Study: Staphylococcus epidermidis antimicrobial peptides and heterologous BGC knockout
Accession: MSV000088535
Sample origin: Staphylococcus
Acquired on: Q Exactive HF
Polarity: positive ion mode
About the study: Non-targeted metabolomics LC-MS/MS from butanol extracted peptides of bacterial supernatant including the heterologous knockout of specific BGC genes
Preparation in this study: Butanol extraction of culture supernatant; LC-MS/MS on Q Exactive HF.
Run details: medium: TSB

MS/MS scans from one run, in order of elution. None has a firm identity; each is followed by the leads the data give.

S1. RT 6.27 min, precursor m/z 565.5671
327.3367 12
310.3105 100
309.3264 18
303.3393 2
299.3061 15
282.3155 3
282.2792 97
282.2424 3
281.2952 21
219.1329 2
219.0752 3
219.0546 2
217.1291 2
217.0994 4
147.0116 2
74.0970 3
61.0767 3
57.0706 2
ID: Likely N-[2-(hexadecanoylamino)ethyl]octadecanamide, CCCCCCCCCCCCCCCCCC(=O)NCCNC(=O)CCCCCCCCCCCCCCC or a close isomer (C36H72N2O2, [M+H]+). Class: Fatty Acyls.
Chance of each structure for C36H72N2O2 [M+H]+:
  N-[2-(hexadecanoylamino)ethyl]octadecanamide, CCCCCCCCCCCCCCCCCC(=O)NCCNC(=O)CCCCCCCCCCCCCCC, p=0.73
  something else, p=0.27
Peaks:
  281.2952: C18H37N2+
  282.2792: C18H36NO+
  299.3061: C18H39N2O+
  309.3264: C20H41N2+
  310.3105: C20H40NO+

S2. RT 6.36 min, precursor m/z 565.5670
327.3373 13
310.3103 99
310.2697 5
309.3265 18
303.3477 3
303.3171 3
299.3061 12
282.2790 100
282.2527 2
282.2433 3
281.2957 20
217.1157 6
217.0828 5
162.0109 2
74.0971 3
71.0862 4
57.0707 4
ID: Likely N-[2-(hexadecanoylamino)ethyl]octadecanamide, CCCCCCCCCCCCCCCCCC(=O)NCCNC(=O)CCCCCCCCCCCCCCC or a close isomer (C36H72N2O2, [M+H]+).
Chance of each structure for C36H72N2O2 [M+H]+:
  N-[2-(hexadecanoylamino)ethyl]octadecanamide, CCCCCCCCCCCCCCCCCC(=O)NCCNC(=O)CCCCCCCCCCCCCCC, p=0.72
  something else, p=0.28
Peaks:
  57.0707: C4H9+
  281.2957: C18H37N2+
  282.2790: C18H36NO+
  299.3061: C18H39N2O+
  309.3265: C20H41N2+
  327.3373: C20H43N2O+

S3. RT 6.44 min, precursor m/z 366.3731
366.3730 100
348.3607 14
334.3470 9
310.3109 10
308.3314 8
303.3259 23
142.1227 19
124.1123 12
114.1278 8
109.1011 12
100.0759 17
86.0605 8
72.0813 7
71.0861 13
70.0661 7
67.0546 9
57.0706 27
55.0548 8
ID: Best ion formula, uncertain: C24H48NO+.
Chance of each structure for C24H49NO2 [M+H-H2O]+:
  methyl 11-(dodecylamino)undecanoate, CCCCCCCCCCCCNCCCCCCCCCCC(=O)OC, p=0.12
  something else, p=0.88
Peaks:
  55.0548: C4H7+
  57.0706: C4H9+
  67.0546: C5H7+
  70.0661: C4H8N+
  71.0861: C5H11+
  72.0813: C4H10N+
  86.0605: C4H8NO+
  100.0759: C5H10NO+
  109.1011: C8H13+
  114.1278: C7H16N+
  124.1123: C8H14N+
  142.1227: C8H16NO+
  308.3314: C21H42N+ (loss of C3H6O)
  310.3109: C20H40NO+ (loss of C4H8)
  334.3470: C23H44N+ (loss of CH4O)
  366.3730: C24H48NO+ (precursor)

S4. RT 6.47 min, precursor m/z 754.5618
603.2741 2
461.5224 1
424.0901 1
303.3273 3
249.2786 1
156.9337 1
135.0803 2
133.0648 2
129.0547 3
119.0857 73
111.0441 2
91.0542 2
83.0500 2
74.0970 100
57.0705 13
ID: Candidate ion formulas, none certain: C46H76NO7+ 0.87. If right, neutral C46H75NO7, [M+H]+. Assuming C46H76NO7+: fragment formulas: 119.0857 C9H11+, 74.0970 C4H12N+, 57.0705 C4H9+. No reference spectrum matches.

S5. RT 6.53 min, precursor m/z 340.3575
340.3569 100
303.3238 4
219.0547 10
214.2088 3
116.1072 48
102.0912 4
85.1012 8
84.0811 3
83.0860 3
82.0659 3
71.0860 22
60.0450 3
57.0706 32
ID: Ion C22H46NO+, likely [M+H]+ of C22H45NO; structure open.
Peaks:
  57.0706: C4H9+
  60.0450: C2H6NO+
  71.0860: C5H11+
  82.0659: C5H8N+
  83.0860: C6H11+
  84.0811: C5H10N+
  85.1012: C6H13+
  102.0912: C5H12NO+
  116.1072: C6H14NO+
  340.3569: C22H46NO+ (precursor)

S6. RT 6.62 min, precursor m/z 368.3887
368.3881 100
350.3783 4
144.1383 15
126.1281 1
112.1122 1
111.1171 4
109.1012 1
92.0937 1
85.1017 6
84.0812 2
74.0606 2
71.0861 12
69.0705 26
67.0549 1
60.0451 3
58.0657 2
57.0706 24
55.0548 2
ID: Ion C24H50NO+, likely [M+H]+ of C24H49NO; structure open.
Peaks:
  55.0548: C4H7+
  57.0706: C4H9+
  58.0657: C3H8N+
  60.0451: C2H6NO+
  67.0549: C5H7+
  69.0705: C5H9+
  71.0861: C5H11+
  74.0606: C3H8NO+
  84.0812: C5H10N+
  85.1017: C6H13+
  111.1171: C8H15+
  126.1281: C8H16N+
  144.1383: C8H18NO+
  350.3783: C24H48N+ (loss of H2O)
  368.3881: C24H50NO+ (precursor)

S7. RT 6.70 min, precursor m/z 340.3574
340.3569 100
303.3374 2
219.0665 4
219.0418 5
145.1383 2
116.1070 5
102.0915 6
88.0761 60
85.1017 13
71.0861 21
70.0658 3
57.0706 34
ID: [M+H]+ of C22H45NO; a weak lead is Docosanamide, CCCCCCCCCCCCCCCCCCCCCC(N)=O or something close to it.
Chance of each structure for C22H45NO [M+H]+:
  Docosanamide, CCCCCCCCCCCCCCCCCCCCCC(N)=O, p=0.60
  something else, p=0.40
Peaks:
  57.0706: C4H9+
  70.0658: C4H8N+
  71.0861: C5H11+
  85.1017: C6H13+
  88.0761: C4H10NO+
  102.0915: C5H12NO+
  116.1070: C6H14NO+
  340.3569: C22H46NO+ (precursor)

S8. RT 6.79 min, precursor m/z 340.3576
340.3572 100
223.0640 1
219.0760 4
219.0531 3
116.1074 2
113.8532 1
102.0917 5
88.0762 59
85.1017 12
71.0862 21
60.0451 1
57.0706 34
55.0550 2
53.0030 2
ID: [M+H]+ of C22H45NO; a weak lead is Docosanamide, CCCCCCCCCCCCCCCCCCCCCC(N)=O or something close to it.
Chance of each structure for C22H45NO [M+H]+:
  Docosanamide, CCCCCCCCCCCCCCCCCCCCCC(N)=O, p=0.61
  something else, p=0.39
Peaks:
  57.0706: C4H9+
  71.0862: C5H11+
  85.1017: C6H13+
  88.0762: C4H10NO+
  102.0917: C5H12NO+
  340.3572: C22H46NO+ (precursor)

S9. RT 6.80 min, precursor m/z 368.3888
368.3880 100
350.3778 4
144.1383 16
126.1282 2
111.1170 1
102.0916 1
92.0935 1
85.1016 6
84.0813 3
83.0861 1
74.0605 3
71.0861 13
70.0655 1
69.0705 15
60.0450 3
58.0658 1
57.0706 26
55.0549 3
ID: Ion C24H50NO+, likely [M+H]+ of C24H49NO; structure open.
Peaks:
  55.0549: C4H7+
  57.0706: C4H9+
  60.0450: C2H6NO+
  69.0705: C5H9+
  71.0861: C5H11+
  74.0605: C3H8NO+
  84.0813: C5H10N+
  85.1016: C6H13+
  102.0916: C5H12NO+
  126.1282: C8H16N+
  144.1383: C8H18NO+
  368.3880: C24H50NO+ (precursor)

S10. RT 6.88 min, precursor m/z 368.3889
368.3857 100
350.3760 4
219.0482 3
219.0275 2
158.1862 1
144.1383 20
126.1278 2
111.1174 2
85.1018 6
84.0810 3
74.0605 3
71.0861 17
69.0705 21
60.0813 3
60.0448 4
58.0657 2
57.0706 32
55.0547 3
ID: Small ions: 144.1383 C8H18NO+, 126.1278 C8H16N+, 111.1174 C8H15+, 85.1018 C6H13+, 84.0810 C5H10N+, 74.0605 C3H8NO+, 71.0861 C5H11+, 69.0705 C5H9+, 60.0813 C3H10N+, 60.0448 C2H6NO+, 58.0657 C3H8N+, 55.0547 C4H7+. No confident formula. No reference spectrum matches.

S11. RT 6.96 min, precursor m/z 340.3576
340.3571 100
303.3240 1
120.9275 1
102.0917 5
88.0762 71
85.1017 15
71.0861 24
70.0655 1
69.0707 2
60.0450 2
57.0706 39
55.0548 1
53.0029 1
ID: [M+H]+ of C22H45NO; a weak lead is Docosanamide, CCCCCCCCCCCCCCCCCCCCCC(N)=O or something close to it.
Chance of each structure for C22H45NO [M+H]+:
  Docosanamide, CCCCCCCCCCCCCCCCCCCCCC(N)=O, p=0.61
  something else, p=0.39
Peaks:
  57.0706: C4H9+
  71.0861: C5H11+
  85.1017: C6H13+
  88.0762: C4H10NO+
  102.0917: C5H12NO+
  340.3571: C22H46NO+ (precursor)

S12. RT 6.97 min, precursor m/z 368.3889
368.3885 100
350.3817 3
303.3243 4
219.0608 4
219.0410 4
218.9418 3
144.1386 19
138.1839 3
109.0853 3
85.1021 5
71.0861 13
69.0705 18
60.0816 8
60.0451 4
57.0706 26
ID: Ion C24H50NO+, likely [M+H]+ of C24H49NO; structure open.
Peaks:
  57.0706: C4H9+
  60.0451: C2H6NO+
  60.0816: C3H10N+
  69.0705: C5H9+
  71.0861: C5H11+
  85.1021: C6H13+
  144.1386: C8H18NO+
  368.3885: C24H50NO+ (precursor)

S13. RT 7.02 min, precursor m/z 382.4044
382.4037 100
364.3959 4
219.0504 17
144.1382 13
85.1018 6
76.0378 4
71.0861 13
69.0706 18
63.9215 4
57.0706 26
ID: Ion C25H52NO+, likely [M+H]+ of C25H51NO; structure open.
Peaks:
  57.0706: C4H9+
  69.0706: C5H9+
  71.0861: C5H11+
  85.1018: C6H13+
  144.1382: C8H18NO+
  382.4037: C25H52NO+ (precursor)

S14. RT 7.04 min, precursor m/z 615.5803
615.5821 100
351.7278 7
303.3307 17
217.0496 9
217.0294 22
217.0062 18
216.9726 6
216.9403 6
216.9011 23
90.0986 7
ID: Ion formula C38H76N2NaO2+; adduct and structure open. This ion alone may not settle the call.

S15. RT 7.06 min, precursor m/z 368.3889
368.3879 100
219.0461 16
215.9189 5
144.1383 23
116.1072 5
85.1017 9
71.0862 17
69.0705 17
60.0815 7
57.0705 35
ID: Ion C24H50NO+, likely [M+H]+ of C24H49NO; structure open.
Peaks:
  57.0705: C4H9+
  60.0815: C3H10N+
  69.0705: C5H9+
  71.0862: C5H11+
  85.1017: C6H13+
  116.1072: C6H14NO+
  144.1383: C8H18NO+
  368.3879: C24H50NO+ (precursor)

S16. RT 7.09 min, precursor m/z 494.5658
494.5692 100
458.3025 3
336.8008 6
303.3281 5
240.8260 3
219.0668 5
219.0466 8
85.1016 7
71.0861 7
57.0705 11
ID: Ion formula C34H72N+; adduct and structure open.

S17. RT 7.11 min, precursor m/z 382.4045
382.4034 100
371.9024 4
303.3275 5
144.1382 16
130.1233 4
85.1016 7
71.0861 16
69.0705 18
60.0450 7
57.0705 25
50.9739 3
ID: Ion C25H52NO+, likely [M+H]+ of C25H51NO; structure open.
Peaks:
  57.0705: C4H9+
  60.0450: C2H6NO+
  69.0705: C5H9+
  71.0861: C5H11+
  85.1016: C6H13+
  130.1233: C7H16NO+
  144.1382: C8H18NO+
  382.4034: C25H52NO+ (precursor)

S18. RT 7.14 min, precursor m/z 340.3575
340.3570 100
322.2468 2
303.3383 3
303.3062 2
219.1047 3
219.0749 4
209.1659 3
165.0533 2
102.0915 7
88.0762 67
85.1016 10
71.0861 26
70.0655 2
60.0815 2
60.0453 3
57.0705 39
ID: Ion C22H46NO+, likely [M+H]+ of C22H45NO; structure open.
Chance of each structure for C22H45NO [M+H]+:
  4-octadecylmorpholine, CCCCCCCCCCCCCCCCCCN1CCOCC1, p=0.33
  something else, p=0.67
Peaks:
  57.0705: C4H9+
  60.0453: C2H6NO+
  71.0861: C5H11+
  85.1016: C6H13+
  88.0762: C4H10NO+
  102.0915: C5H12NO+
  340.3570: C22H46NO+ (precursor)

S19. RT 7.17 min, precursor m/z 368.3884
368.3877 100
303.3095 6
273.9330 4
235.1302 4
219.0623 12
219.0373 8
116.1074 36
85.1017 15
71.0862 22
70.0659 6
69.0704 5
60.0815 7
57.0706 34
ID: Ion C24H50NO+, likely [M+H]+ of C24H49NO; structure open.
Peaks:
  57.0706: C4H9+
  60.0815: C3H10N+
  69.0704: C5H9+
  70.0659: C4H8N+
  71.0862: C5H11+
  85.1017: C6H13+
  116.1074: C6H14NO+
  368.3877: C24H50NO+ (precursor)

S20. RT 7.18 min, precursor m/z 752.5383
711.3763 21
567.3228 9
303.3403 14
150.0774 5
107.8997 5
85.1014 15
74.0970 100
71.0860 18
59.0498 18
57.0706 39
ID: Small ions: 150.0774 C6H8N5+, 85.1014 C6H13+, 74.0970 C4H12N+, 71.0860 C5H11+, 59.0498 C3H7O+. No confident formula. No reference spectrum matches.

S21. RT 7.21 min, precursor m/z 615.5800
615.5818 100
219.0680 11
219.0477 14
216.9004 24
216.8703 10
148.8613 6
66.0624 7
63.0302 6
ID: Ion formula C38H76N2NaO2+; adduct and structure open. This ion alone may not settle the call.

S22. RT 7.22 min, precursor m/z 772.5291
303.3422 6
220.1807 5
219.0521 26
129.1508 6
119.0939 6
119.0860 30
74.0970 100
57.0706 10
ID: Small ions: 119.0860 C9H11+, 74.0970 C4H12N+. No confident formula. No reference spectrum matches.

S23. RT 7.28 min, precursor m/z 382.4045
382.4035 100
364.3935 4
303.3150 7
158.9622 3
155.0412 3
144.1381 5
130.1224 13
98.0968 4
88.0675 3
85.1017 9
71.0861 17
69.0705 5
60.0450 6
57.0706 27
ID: Ion C25H52NO+, likely [M+H]+ of C25H51NO; structure open.
Peaks:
  57.0706: C4H9+
  60.0450: C2H6NO+
  69.0705: C5H9+
  71.0861: C5H11+
  85.1017: C6H13+
  98.0968: C6H12N+
  130.1224: C7H16NO+
  144.1381: C8H18NO+
  382.4035: C25H52NO+ (precursor)

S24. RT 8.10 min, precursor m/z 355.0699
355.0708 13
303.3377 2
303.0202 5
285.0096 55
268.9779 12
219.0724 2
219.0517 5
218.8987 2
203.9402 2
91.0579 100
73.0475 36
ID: Likely siloxane background ion.

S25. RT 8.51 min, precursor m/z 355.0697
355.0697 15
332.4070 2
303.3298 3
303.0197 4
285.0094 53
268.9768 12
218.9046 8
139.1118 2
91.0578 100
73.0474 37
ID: Likely siloxane background ion.
